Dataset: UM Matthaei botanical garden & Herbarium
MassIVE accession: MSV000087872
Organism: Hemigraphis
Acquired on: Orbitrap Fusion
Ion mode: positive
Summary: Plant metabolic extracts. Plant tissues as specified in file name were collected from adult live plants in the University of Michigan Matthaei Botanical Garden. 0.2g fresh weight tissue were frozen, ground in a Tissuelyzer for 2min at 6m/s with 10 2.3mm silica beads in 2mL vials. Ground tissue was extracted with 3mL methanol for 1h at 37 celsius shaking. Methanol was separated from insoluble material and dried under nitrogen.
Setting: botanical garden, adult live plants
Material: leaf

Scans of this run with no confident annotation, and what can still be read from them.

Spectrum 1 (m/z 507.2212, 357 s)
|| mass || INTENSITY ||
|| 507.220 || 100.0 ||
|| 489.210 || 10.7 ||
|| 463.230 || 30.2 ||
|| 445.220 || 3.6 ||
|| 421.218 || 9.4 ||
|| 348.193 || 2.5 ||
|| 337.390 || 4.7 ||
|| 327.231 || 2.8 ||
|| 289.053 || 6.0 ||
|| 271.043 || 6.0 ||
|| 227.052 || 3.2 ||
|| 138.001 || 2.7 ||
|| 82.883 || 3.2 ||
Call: Ion C24H36NaO10+, likely [M+Na]+ of C24H36O10; structure open.
Fragment ions: 507.220 C24H36NaO10+ (precursor); 489.210 C24H34NaO9+ loss of H2O; 463.230 C23H36NaO8+ loss of CO2; 445.220 C23H34NaO7+ loss of CH2O3; 421.218 C21H34NaO7+ loss of C3H2O3; 289.053 C9H14NaO9+; 271.043 C9H12NaO8+; 227.052 C8H12NaO6+

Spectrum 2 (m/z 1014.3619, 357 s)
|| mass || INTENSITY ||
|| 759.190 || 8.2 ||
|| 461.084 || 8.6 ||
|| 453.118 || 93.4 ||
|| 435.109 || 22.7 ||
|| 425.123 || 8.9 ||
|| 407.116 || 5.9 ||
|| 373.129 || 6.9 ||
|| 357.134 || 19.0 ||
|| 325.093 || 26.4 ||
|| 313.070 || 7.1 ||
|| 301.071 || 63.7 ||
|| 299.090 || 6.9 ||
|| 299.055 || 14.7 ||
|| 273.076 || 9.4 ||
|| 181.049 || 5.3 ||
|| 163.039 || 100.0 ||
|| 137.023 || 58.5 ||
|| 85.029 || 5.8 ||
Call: Fragments with one fitting formula: 85.029 C4H5O2+.

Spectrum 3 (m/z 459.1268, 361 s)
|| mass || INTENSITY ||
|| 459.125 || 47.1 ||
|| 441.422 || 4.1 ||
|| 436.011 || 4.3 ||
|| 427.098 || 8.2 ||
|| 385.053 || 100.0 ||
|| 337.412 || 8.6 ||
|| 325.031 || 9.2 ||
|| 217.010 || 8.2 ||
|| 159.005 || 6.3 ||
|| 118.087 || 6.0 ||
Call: Tentative composition C21H24NaO10+.
Fragment ions: 459.125 C21H24NaO10+ (precursor); 427.098 C20H20NaO9+ loss of CH4O; 385.053 C17H14NaO9+ loss of C4H10O; 325.031 C15H10NaO7+ loss of C6H14O3; 217.010 C9H6NaO5+; 159.005 C7H4NaO3+

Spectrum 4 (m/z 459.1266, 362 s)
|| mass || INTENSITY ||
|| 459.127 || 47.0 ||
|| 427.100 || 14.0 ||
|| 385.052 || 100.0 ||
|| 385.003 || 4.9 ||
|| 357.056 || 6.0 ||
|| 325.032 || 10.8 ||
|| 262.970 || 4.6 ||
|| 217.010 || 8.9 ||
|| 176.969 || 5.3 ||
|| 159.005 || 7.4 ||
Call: Tentative composition C21H24NaO10+.
Fragment ions: 459.127 C21H24NaO10+ (precursor); 427.100 C20H20NaO9+ loss of CH4O; 385.052 C17H14NaO9+ loss of C4H10O; 325.032 C15H10NaO7+ loss of C6H14O3; 217.010 C9H6NaO5+; 159.005 C7H4NaO3+

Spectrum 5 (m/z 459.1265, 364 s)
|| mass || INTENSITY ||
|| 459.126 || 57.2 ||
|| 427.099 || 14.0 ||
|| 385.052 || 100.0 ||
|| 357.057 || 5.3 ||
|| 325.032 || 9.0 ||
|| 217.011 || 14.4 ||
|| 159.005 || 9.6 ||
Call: Tentative composition C21H24NaO10+.
Fragment ions: 459.126 C21H24NaO10+ (precursor); 427.099 C20H20NaO9+ loss of CH4O; 385.052 C17H14NaO9+ loss of C4H10O; 357.057 C16H14NaO8+ loss of C5H10O2; 325.032 C15H10NaO7+ loss of C6H14O3; 217.011 C9H6NaO5+; 159.005 C7H4NaO3+

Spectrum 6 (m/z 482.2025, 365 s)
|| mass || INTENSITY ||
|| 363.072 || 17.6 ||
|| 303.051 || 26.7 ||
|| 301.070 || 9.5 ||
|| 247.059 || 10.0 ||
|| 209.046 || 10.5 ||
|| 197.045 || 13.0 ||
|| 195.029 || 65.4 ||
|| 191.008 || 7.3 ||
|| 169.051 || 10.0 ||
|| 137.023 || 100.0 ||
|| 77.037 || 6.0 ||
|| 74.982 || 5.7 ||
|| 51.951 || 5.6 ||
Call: Ion C23H32NO10+, likely [M+NH4]+ of C23H28O10; structure open. A better scan would help confirm this.
Fragment ions: 247.059 C13H11O5+; 197.045 C9H9O5+; 195.029 C9H7O5+; 137.023 C7H5O3+

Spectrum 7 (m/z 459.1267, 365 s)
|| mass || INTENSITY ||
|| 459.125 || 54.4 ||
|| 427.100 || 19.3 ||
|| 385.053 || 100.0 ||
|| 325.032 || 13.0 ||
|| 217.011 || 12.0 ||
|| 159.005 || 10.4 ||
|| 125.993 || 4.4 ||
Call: Tentative composition C21H24NaO10+.
Fragment ions: 459.125 C21H24NaO10+ (precursor); 427.100 C20H20NaO9+ loss of CH4O; 385.053 C17H14NaO9+ loss of C4H10O; 325.032 C15H10NaO7+ loss of C6H14O3; 217.011 C9H6NaO5+; 159.005 C7H4NaO3+

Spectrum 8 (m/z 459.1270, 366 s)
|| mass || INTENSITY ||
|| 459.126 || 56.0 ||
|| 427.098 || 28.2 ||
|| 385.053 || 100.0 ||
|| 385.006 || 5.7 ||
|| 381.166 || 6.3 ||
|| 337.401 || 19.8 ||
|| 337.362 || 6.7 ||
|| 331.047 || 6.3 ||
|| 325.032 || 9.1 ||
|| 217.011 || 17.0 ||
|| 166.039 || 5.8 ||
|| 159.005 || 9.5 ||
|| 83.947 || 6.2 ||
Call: Tentative composition C21H24NaO10+.
Fragment ions: 459.126 C21H24NaO10+ (precursor); 427.098 C20H20NaO9+ loss of CH4O; 385.053 C17H14NaO9+ loss of C4H10O; 331.047 C16H11O8+ loss of C5H13NaO2; 325.032 C15H10NaO7+ loss of C6H14O3; 217.011 C9H6NaO5+; 159.005 C7H4NaO3+

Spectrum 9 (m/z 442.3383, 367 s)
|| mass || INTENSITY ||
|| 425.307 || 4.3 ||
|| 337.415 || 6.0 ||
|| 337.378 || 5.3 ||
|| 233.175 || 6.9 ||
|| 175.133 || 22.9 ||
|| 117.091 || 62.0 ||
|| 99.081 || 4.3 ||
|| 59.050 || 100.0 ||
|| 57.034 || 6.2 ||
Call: [M+NH4]+ of C21H44O8, probably PPG (7), CC(O)COC(C)COC(C)COC(C)COC(C)COC(C)COC(C)CO. Likely class: Organooxygen compounds.
Candidates for C21H44O8 [M+NH4]+, with the chance of each: 0.86 PPG (7), CC(O)COC(C)COC(C)COC(C)COC(C)COC(C)COC(C)CO; 0.03 CC(O)COCC(C)OCC(C)OCC(C)OCC(C)OCC(C)OCC(C)O; 0.11 other
Fragment ions: 233.175 C12H25O4+; 175.133 C9H19O3+; 117.091 C6H13O2+; 99.081 C6H11O+; 59.050 C3H7O+; 57.034 C3H5O+

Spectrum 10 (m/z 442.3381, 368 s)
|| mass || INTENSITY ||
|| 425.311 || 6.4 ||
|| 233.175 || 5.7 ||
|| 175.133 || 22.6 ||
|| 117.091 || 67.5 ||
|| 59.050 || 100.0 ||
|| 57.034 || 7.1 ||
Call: [M+NH4]+ of C21H44O8, probably PPG (7), CC(O)COC(C)COC(C)COC(C)COC(C)COC(C)COC(C)CO. Likely class: Organooxygen compounds.
Candidates for C21H44O8 [M+NH4]+, with the chance of each: 0.86 PPG (7), CC(O)COC(C)COC(C)COC(C)COC(C)COC(C)COC(C)CO; 0.03 CC(O)COCC(C)OCC(C)OCC(C)OCC(C)OCC(C)OCC(C)O; 0.11 other
Fragment ions: 425.311 C21H45O8+ loss of NH3; 233.175 C12H25O4+; 175.133 C9H19O3+; 117.091 C6H13O2+; 59.050 C3H7O+; 57.034 C3H5O+

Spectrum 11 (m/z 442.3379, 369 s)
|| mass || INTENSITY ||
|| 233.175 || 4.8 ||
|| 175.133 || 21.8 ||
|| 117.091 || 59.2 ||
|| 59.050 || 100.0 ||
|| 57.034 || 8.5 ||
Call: [M+NH4]+ of C21H44O8, probably PPG (7), CC(O)COC(C)COC(C)COC(C)COC(C)COC(C)COC(C)CO. Likely class: Organooxygen compounds.
Candidates for C21H44O8 [M+NH4]+, with the chance of each: 0.86 PPG (7), CC(O)COC(C)COC(C)COC(C)COC(C)COC(C)COC(C)CO; 0.03 CC(O)COCC(C)OCC(C)OCC(C)OCC(C)OCC(C)OCC(C)O; 0.11 other
Fragment ions: 233.175 C12H25O4+; 175.133 C9H19O3+; 117.091 C6H13O2+; 59.050 C3H7O+; 57.034 C3H5O+

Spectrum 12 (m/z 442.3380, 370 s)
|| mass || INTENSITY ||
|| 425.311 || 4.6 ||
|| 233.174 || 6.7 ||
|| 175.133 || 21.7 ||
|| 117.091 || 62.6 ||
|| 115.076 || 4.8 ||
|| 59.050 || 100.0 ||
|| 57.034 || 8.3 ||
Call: [M+NH4]+ of C21H44O8, probably PPG (7), CC(O)COC(C)COC(C)COC(C)COC(C)COC(C)COC(C)CO. Likely class: Organooxygen compounds.
Candidates for C21H44O8 [M+NH4]+, with the chance of each: 0.86 PPG (7), CC(O)COC(C)COC(C)COC(C)COC(C)COC(C)COC(C)CO; 0.03 CC(O)COCC(C)OCC(C)OCC(C)OCC(C)OCC(C)OCC(C)O; 0.11 other
Fragment ions: 425.311 C21H45O8+ loss of NH3; 233.174 C12H25O4+; 175.133 C9H19O3+; 117.091 C6H13O2+; 115.076 C6H11O2+; 59.050 C3H7O+; 57.034 C3H5O+

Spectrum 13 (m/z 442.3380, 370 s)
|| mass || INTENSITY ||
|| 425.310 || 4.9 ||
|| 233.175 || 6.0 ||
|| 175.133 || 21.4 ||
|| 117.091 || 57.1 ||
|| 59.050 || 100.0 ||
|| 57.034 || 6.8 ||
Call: [M+NH4]+ of C21H44O8, probably PPG (7), CC(O)COC(C)COC(C)COC(C)COC(C)COC(C)COC(C)CO. Likely class: Organooxygen compounds.
Candidates for C21H44O8 [M+NH4]+, with the chance of each: 0.86 PPG (7), CC(O)COC(C)COC(C)COC(C)COC(C)COC(C)COC(C)CO; 0.03 CC(O)COCC(C)OCC(C)OCC(C)OCC(C)OCC(C)OCC(C)O; 0.11 other
Fragment ions: 425.310 C21H45O8+ loss of NH3; 233.175 C12H25O4+; 175.133 C9H19O3+; 117.091 C6H13O2+; 59.050 C3H7O+; 57.034 C3H5O+

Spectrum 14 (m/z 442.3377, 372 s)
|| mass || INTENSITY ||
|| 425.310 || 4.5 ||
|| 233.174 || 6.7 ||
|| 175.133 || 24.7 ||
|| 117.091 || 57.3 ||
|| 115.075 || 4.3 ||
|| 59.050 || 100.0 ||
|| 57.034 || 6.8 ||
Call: [M+NH4]+ of C21H44O8, probably PPG (7), CC(O)COC(C)COC(C)COC(C)COC(C)COC(C)COC(C)CO. Likely class: Organooxygen compounds.
Candidates for C21H44O8 [M+NH4]+, with the chance of each: 0.86 PPG (7), CC(O)COC(C)COC(C)COC(C)COC(C)COC(C)COC(C)CO; 0.03 CC(O)COCC(C)OCC(C)OCC(C)OCC(C)OCC(C)OCC(C)O; 0.11 other
Fragment ions: 425.310 C21H45O8+ loss of NH3; 233.174 C12H25O4+; 175.133 C9H19O3+; 117.091 C6H13O2+; 115.075 C6H11O2+; 59.050 C3H7O+; 57.034 C3H5O+

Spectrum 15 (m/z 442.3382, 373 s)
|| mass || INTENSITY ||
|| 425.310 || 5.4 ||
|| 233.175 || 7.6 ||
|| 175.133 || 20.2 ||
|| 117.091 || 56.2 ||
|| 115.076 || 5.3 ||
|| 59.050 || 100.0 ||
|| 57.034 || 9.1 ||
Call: [M+NH4]+ of C21H44O8, probably PPG (7), CC(O)COC(C)COC(C)COC(C)COC(C)COC(C)COC(C)CO. Likely class: Organooxygen compounds.
Candidates for C21H44O8 [M+NH4]+, with the chance of each: 0.86 PPG (7), CC(O)COC(C)COC(C)COC(C)COC(C)COC(C)COC(C)CO; 0.03 CC(O)COCC(C)OCC(C)OCC(C)OCC(C)OCC(C)OCC(C)O; 0.11 other
Fragment ions: 425.310 C21H45O8+ loss of NH3; 233.175 C12H25O4+; 175.133 C9H19O3+; 117.091 C6H13O2+; 115.076 C6H11O2+; 59.050 C3H7O+; 57.034 C3H5O+

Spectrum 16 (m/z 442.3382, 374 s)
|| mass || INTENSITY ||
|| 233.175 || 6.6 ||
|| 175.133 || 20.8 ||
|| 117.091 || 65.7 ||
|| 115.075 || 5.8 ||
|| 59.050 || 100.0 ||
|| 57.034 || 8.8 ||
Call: [M+NH4]+ of C21H44O8, probably PPG (7), CC(O)COC(C)COC(C)COC(C)COC(C)COC(C)COC(C)CO. Likely class: Organooxygen compounds.
Candidates for C21H44O8 [M+NH4]+, with the chance of each: 0.86 PPG (7), CC(O)COC(C)COC(C)COC(C)COC(C)COC(C)COC(C)CO; 0.03 CC(O)COCC(C)OCC(C)OCC(C)OCC(C)OCC(C)OCC(C)O; 0.11 other
Fragment ions: 233.175 C12H25O4+; 175.133 C9H19O3+; 117.091 C6H13O2+; 115.075 C6H11O2+; 59.050 C3H7O+; 57.034 C3H5O+

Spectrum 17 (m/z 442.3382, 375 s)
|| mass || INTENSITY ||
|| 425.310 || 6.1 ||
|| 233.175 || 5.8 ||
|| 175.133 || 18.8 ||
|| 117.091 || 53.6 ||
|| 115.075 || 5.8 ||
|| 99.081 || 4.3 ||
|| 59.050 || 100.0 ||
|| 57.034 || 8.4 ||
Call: [M+NH4]+ of C21H44O8, probably PPG (7), CC(O)COC(C)COC(C)COC(C)COC(C)COC(C)COC(C)CO. Likely class: Organooxygen compounds.
Candidates for C21H44O8 [M+NH4]+, with the chance of each: 0.86 PPG (7), CC(O)COC(C)COC(C)COC(C)COC(C)COC(C)COC(C)CO; 0.03 CC(O)COCC(C)OCC(C)OCC(C)OCC(C)OCC(C)OCC(C)O; 0.11 other
Fragment ions: 425.310 C21H45O8+ loss of NH3; 233.175 C12H25O4+; 175.133 C9H19O3+; 117.091 C6H13O2+; 115.075 C6H11O2+; 99.081 C6H11O+; 59.050 C3H7O+; 57.034 C3H5O+

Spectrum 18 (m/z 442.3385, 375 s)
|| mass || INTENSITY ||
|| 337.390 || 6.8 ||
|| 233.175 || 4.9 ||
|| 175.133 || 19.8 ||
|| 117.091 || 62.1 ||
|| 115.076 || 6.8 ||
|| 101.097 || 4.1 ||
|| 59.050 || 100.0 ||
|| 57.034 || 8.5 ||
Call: [M+NH4]+ of C21H44O8, probably PPG (7), CC(O)COC(C)COC(C)COC(C)COC(C)COC(C)COC(C)CO. Likely class: Organooxygen compounds.
Candidates for C21H44O8 [M+NH4]+, with the chance of each: 0.86 PPG (7), CC(O)COC(C)COC(C)COC(C)COC(C)COC(C)COC(C)CO; 0.03 CC(O)COCC(C)OCC(C)OCC(C)OCC(C)OCC(C)OCC(C)O; 0.11 other
Fragment ions: 233.175 C12H25O4+; 175.133 C9H19O3+; 117.091 C6H13O2+; 115.076 C6H11O2+; 101.097 C6H13O+; 59.050 C3H7O+; 57.034 C3H5O+

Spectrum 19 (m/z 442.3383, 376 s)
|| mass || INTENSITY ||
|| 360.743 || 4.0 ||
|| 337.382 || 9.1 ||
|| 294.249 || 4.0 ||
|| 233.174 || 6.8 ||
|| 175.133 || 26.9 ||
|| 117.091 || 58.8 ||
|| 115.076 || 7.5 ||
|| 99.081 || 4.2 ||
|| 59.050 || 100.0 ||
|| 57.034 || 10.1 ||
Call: [M+NH4]+ of C21H44O8, probably PPG (7), CC(O)COC(C)COC(C)COC(C)COC(C)COC(C)COC(C)CO. Likely class: Organooxygen compounds.
Candidates for C21H44O8 [M+NH4]+, with the chance of each: 0.85 PPG (7), CC(O)COC(C)COC(C)COC(C)COC(C)COC(C)COC(C)CO; 0.03 CC(O)COCC(C)OCC(C)OCC(C)OCC(C)OCC(C)OCC(C)O; 0.12 other
Fragment ions: 233.174 C12H25O4+; 175.133 C9H19O3+; 117.091 C6H13O2+; 115.076 C6H11O2+; 99.081 C6H11O+; 59.050 C3H7O+; 57.034 C3H5O+

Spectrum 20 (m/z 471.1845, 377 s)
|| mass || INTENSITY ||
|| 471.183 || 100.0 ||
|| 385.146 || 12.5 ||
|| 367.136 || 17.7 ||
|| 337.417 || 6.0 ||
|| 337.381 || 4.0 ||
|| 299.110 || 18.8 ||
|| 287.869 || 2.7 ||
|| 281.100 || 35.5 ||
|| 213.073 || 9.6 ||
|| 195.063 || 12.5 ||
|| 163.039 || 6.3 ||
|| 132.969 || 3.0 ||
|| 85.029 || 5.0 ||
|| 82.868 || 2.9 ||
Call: [M+Na]+ of C20H32O11, probably CC(O)CC(=O)OC(C)CC(=O)OC(C)CC(=O)OC(C)CC(=O)OC(C)CC(=O)O. Likely class: Carboxylic acids and derivatives.
Candidates for C20H32O11 [M+Na]+, with the chance of each: 0.77 CC(O)CC(=O)OC(C)CC(=O)OC(C)CC(=O)OC(C)CC(=O)OC(C)CC(=O)O; 0.23 other
Fragment ions: 471.183 C20H32NaO11+ (precursor); 385.146 C16H26NaO9+ loss of C4H6O2; 367.136 C16H24NaO8+ loss of C4H8O3; 299.110 C12H20NaO7+ loss of C8H12O4; 281.100 C12H18NaO6+ loss of C8H14O5; 213.073 C8H14NaO5+; 195.063 C8H12NaO4+; 163.039 C9H7O3+; 85.029 C4H5O2+

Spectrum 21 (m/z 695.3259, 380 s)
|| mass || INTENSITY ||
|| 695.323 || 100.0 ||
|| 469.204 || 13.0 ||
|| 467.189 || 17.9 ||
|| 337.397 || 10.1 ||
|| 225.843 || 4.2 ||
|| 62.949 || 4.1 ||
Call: Ion C33H52NaO14+, likely [M+Na]+ of C33H52O14; structure open. Another ion of the same compound would help confirm this.
Fragment ions: 695.323 C33H52NaO14+ (precursor); 469.204 C21H34NaO10+; 467.189 C21H32NaO10+

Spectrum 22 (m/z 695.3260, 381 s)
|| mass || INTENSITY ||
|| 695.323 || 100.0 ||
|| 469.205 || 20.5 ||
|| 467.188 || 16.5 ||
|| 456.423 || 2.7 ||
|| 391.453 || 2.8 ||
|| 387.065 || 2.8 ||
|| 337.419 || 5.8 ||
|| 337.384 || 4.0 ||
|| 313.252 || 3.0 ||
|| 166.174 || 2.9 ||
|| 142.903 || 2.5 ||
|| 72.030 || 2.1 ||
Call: Ion C33H52NaO14+, likely [M+Na]+ of C33H52O14; structure open. Another ion of the same compound would help confirm this.
Fragment ions: 695.323 C33H52NaO14+ (precursor); 467.188 C21H32NaO10+

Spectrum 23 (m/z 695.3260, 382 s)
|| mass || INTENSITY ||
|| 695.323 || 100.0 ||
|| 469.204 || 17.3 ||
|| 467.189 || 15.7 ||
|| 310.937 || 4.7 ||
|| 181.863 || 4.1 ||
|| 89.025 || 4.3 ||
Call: Ion C33H52NaO14+, likely [M+Na]+ of C33H52O14; structure open. Another ion of the same compound would help confirm this.
Fragment ions: 695.323 C33H52NaO14+ (precursor); 469.204 C21H34NaO10+; 467.189 C21H32NaO10+

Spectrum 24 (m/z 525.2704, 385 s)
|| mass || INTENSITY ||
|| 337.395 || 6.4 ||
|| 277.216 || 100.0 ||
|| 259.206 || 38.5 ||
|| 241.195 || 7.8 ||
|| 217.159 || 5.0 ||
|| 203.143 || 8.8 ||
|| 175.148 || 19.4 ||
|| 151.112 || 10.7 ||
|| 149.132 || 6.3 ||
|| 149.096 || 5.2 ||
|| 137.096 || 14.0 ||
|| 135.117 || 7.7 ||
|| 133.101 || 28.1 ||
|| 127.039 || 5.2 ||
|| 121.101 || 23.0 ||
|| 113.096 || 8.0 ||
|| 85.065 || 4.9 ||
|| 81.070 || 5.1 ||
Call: Tentative composition C27H41O10+. Another ion of the same compound would help confirm this.
Fragment ions: 277.216 C18H29O2+; 259.206 C18H27O+; 241.195 C18H25+; 217.159 C15H21O+; 203.143 C14H19O+; 175.148 C13H19+; 151.112 C10H15O+; 149.132 C11H17+; 149.096 C10H13O+; 137.096 C9H13O+; 135.117 C10H15+; 133.101 C10H13+; 127.039 C6H7O3+; 121.101 C9H13+; 113.096 C7H13O+; 85.065 C5H9O+; 81.070 C6H9+

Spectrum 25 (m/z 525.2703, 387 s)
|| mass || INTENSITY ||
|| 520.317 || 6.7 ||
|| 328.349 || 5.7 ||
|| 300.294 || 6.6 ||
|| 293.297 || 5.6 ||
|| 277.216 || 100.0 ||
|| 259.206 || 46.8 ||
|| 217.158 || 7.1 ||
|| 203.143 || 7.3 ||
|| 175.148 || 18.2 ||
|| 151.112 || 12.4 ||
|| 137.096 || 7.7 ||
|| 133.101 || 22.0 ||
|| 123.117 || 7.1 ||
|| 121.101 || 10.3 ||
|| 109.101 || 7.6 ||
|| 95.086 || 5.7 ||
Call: Tentative composition C27H41O10+. Another ion of the same compound would help confirm this.
Fragment ions: 277.216 C18H29O2+; 259.206 C18H27O+; 217.158 C15H21O+; 203.143 C14H19O+; 175.148 C13H19+; 151.112 C10H15O+; 137.096 C9H13O+; 133.101 C10H13+; 123.117 C9H15+; 121.101 C9H13+; 109.101 C8H13+; 95.086 C7H11+
